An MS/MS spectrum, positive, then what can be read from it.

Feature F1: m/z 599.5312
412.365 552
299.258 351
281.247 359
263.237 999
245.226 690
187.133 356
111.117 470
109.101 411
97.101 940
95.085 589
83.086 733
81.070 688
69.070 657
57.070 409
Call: Formula candidates: C35H71N2O5+ (score 0.13, explains 100%). Fragments with one fitting formula: 111.117 C8H15+, 109.101 C8H13+, 97.101 C7H13+, 95.085 C7H11+, 83.086 C6H11+, 81.070 C6H9+, 69.070 C5H9+, 57.070 C4H9+. Elutes at 6.5 min.

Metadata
Species: Homo sapiens
Instrument: Q Exactive
Preparation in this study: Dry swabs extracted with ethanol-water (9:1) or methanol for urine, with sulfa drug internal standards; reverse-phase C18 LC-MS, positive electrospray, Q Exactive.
Method: C18 positive ESI, Q Exactive
Clinical group: healthy
Material: feces
Extract: ethanol-water (9:1)
Data set: Amerindians UrbanizationGradient
MassIVE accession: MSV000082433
